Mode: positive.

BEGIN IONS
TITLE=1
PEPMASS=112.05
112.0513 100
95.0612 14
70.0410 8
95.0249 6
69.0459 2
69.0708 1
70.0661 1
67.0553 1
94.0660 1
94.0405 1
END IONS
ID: Low-mass fragments fit 95.0249 C4H3N2O+. Elutes at 377 s.

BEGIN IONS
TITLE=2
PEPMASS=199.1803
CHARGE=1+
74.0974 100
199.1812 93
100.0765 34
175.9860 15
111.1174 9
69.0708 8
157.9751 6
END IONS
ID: Low-mass fragments fit 111.1174 C8H15+, 100.0765 C5H10NO+, 74.0974 C4H12N+, 69.0708 C5H9+. Elutes at 381 s.

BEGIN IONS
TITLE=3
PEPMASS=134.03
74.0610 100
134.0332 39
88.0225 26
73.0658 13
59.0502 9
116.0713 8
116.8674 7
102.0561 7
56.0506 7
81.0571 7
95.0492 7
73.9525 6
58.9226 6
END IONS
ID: Low-mass fragments fit 74.0610 C3H8NO+. Elutes at 369 s.

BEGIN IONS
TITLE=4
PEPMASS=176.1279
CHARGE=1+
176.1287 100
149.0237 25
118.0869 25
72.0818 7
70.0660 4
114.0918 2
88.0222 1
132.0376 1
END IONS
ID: Low-mass fragments fit 118.0869 C5H12NO2+, 114.0918 C6H12NO+, 70.0660 C4H8N+. Commonly read as 70.0660 (proline immonium), though other structures fit. Elutes at 409 s.

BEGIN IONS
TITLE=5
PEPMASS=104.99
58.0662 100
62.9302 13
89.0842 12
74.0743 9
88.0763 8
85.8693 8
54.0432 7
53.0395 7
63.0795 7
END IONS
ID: Unassigned. Elutes at 380 s.

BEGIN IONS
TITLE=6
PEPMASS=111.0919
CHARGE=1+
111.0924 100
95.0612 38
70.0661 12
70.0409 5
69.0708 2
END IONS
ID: Low-mass fragments fit 95.0612 C5H7N2+, 69.0708 C5H9+. Elutes at 409 s.

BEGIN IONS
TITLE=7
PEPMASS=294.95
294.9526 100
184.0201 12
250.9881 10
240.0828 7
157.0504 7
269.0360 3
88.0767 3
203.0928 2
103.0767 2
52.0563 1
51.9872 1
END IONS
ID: Low-mass fragments fit 88.0767 C4H10NO+. Elutes at 365 s.

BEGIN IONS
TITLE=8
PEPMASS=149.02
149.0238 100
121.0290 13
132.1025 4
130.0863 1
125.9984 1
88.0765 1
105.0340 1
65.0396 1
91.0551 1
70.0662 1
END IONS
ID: No confident match or formula. Elutes at 403 s.

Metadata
Instrument: Q Exactive
Preparation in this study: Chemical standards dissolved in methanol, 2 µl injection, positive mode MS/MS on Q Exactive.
Study design: A spectral library of chemical standards of compounds identified in root exudates of Avena barbata.
Material: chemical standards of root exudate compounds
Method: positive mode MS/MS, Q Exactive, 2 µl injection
Run type: standard
Extract: methanol
Title: Library of exudate compounds
